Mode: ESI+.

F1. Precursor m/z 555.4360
555.4363,233 precursor
538.4970,37
526.4655,43
507.4474,36
482.5188,40
423.1340,36
298.2522,40 C21H32N+
287.2021,48
273.1794,44 C13H25N2O4+
273.1454,145
264.2618,44
253.2906,52
244.1342,157
243.1329,1000 C11H19N2O4+
241.1204,59 C16H17O2+
203.1236,40
180.1425,36
158.9638,58
155.1297,46
151.1575,58
139.1180,42
133.0902,49
119.0869,51
112.1199,40
109.1009,47 C8H13+
97.0664,44
94.0706,42
93.0751,54
Call: Ion formula probably C31H59N2O6+. Estimated probability 0.54. tR 11.7 min.

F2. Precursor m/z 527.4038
527.4042,1000 precursor
525.4453,72
525.3782,57
481.4601,99
480.2347,57
464.5458,75
463.0579,67
339.2398,74 C19H33NO4+•
327.2404,68
283.2542,55
283.1168,57 C14H19O6+
249.1384,60 C17H17N2+
243.1369,443 C16H19O2+
234.1228,65
216.1059,193
215.1018,676 C9H15N2O4+
175.1552,106
162.9916,85
143.1664,73
139.1162,59
131.0826,83
109.0609,68 C2H9N2O3+
100.0914,74
97.0665,80
93.0792,102
Call: Ion formula probably C29H55N2O6+. A better scan would help confirm this. Estimated probability 0.71. tR 11.5 min.

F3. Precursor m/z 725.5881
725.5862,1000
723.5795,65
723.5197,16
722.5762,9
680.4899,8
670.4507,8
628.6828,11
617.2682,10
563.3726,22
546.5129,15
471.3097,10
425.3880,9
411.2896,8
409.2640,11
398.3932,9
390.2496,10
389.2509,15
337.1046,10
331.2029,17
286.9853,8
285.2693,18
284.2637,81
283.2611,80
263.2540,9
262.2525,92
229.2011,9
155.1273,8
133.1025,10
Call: Ion formula probably C41H82NaO8+. Another ion of the same compound would help confirm this. tR 11.4 min.

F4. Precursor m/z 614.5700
612.4677,126
611.4690,90
471.3826,39
361.2766,45
343.2207,84
338.1106,47
331.2148,50
327.1901,115
319.1865,260
317.1588,42
311.2910,123
310.2830,88
309.2786,1000 C20H37O2+
303.2034,47
300.1619,67
299.1671,89
283.2675,73
261.2401,36
259.1647,59
233.1185,51
231.1320,39
210.1560,37
191.1012,51
145.0993,38
141.1659,43
135.0949,47
121.1180,40
81.0698,58 C6H9+
Call: Ion formula probably C37H76NO5+. tR 11.6 min.

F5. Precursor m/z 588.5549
588.5497,20 precursor
559.4262,25
324.2556,20
303.1933,77
284.2676,130
283.2620,1000 C18H35O2+
275.1607,28
217.1125,21
180.9900,36
121.1004,22
101.0912,20
Call: C35H74NO5+; most likely C35H70O5 as [M+NH4]+. No structure assigned. Estimated probability 0.85. tR 11.3 min.
Chance of each structure for C35H70O5 [M+NH4]+: 2-[2-(2-tridecoxyethoxy)ethoxy]ethyl hexadecanoate, CCCCCCCCCCCCCCCC(=O)OCCOCCOCCOCCCCCCCCCCCCC: 0.52; other: 0.48

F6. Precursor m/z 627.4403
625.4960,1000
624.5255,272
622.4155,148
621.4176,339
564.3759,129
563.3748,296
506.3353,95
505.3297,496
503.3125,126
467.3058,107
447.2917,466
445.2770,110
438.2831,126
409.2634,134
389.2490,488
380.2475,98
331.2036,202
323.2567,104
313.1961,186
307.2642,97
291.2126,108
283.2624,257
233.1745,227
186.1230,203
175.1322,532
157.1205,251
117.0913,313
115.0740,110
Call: Fragments with one fitting formula: 117.0913 C6H13O2+. No confident formula. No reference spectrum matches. tR 11.4 min.

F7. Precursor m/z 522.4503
519.4383,75
519.3599,80
267.1632,71
227.1397,170
218.9362,79
210.0873,65
207.1398,89
194.1240,76
193.1198,437
175.1109,466 C12H15O+
164.1130,73
163.1110,114 C11H15O+
157.0992,201
148.1263,69
147.1148,225
147.0918,66
142.0734,121
134.1026,76
133.1008,1000 C10H13+
131.0836,104
123.1152,91
123.0779,77
119.0839,161
105.0701,197 C8H9+
101.0606,177
100.0476,111
99.0446,271 C5H7O2+
93.0760,109
Call: Ion formula probably C32H60NO4+. A better scan would help confirm this. Estimated probability 0.78. tR 11.5 min.

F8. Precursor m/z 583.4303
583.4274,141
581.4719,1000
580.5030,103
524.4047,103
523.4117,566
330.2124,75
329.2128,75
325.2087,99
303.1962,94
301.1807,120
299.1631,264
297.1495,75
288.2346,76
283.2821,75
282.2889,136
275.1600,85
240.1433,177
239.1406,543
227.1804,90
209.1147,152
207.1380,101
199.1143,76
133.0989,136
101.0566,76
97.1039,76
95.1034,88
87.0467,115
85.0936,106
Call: Ion formula probably C35H60NaO5+. Another ion of the same compound would help confirm this. tR 11.4 min.

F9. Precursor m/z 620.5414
618.5149,40
618.4655,62
618.4294,50
617.4134,50
505.3351,111
475.2850,48
471.3554,47
467.8197,50
458.3160,40
447.2899,102
422.2495,42
389.2508,70
339.1948,37
319.1929,90
307.1871,258
295.2596,58
284.2694,143
283.2600,501
228.2007,126
227.1989,1000 C14H27O2+
191.1781,43 C14H23+
166.1255,37
159.1156,45 C12H15+
153.0922,37
117.0925,96
87.1138,39
87.0634,53
87.0417,64
Call: Tentatively CCCCCCCCCCCCCOCCOCCOCCOCCOCCOC(=O)CCCCCCCCCCC or a related isomer (C35H70O7, [M+NH4]+). A better scan would help confirm this. Estimated probability 0.51. tR 11.4 min.
Chance of each structure for C35H70O7 [M+NH4]+: CCCCCCCCCCCCCOCCOCCOCCOCCOCCOC(=O)CCCCCCCCCCC: 0.51; other: 0.49

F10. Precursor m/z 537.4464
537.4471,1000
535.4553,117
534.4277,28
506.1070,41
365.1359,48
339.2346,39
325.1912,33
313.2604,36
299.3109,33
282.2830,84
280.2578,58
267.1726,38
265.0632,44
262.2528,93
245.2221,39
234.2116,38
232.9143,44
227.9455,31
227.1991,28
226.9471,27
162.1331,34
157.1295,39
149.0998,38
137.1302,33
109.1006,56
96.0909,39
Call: Ion formula probably C31H62NaO5+. Another ion of the same compound would help confirm this. tR 11.7 min.

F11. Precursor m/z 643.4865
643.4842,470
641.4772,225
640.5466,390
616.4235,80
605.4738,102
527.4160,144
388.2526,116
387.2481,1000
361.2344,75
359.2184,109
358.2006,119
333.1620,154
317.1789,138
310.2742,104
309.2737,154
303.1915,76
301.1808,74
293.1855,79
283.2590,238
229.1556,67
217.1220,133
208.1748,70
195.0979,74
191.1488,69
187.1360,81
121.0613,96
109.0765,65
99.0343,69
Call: Ion formula probably C38H68NaO6+. A better scan would help confirm this. tR 11.4 min.

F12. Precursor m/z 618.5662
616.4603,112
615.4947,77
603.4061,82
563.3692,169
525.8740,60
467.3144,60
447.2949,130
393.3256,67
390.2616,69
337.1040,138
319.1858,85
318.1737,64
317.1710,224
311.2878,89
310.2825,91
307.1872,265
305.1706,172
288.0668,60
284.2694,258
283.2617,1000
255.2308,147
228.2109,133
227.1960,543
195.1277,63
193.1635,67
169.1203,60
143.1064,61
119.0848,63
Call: Fragments with one fitting formula: 143.1064 C8H15O2+, 119.0848 C9H11+. No confident formula. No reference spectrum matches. tR 11.4 min.

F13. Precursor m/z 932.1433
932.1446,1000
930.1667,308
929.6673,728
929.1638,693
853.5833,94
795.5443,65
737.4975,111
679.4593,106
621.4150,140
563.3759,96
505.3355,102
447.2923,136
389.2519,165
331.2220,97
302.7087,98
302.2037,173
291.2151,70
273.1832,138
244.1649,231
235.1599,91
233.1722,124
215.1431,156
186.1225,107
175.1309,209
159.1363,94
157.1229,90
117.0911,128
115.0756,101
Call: Fragments with one fitting formula: 117.0911 C6H13O2+, 115.0756 C6H11O2+. No confident formula. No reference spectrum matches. tR 11.4 min.

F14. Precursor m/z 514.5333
514.5310,1000 precursor
511.3871,57
424.4807,69
423.4796,251
422.4745,639
381.0974,56
325.2057,78
310.3388,56
274.0442,72
270.2779,73
268.2966,65
254.0441,53
244.0916,72
241.2730,75
240.2673,887 C16H34N+
226.2503,58
212.2323,160
191.1765,73
91.0562,282
Call: Ion formula probably C36H68N+. A better scan would help confirm this. Estimated probability 0.83. tR 11.7 min.
Chance of each structure for C36H68N [M]+: benzyl-methyl-di(tetradecyl)azanium, CCCCCCCCCCCCCC[N+](C)(CCCCCCCCCCCCCC)Cc1ccccc1: 0.25; other: 0.75

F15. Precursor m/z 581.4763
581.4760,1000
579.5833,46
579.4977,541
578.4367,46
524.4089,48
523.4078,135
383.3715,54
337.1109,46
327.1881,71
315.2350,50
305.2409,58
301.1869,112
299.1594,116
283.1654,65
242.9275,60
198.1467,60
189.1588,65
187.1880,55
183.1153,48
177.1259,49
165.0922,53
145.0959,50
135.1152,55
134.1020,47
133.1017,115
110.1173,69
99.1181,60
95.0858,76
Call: Ion formula probably C33H66NaO6+. Another ion of the same compound would help confirm this. tR 11.4 min.

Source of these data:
Sample origin: Homo sapiens
Instrument: maXis
Study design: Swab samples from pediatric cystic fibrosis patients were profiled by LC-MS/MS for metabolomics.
Method: maXis LC-MS/MS
Clinical group: pediatric cystic fibrosis
Title: Pediatric CF samples
MassIVE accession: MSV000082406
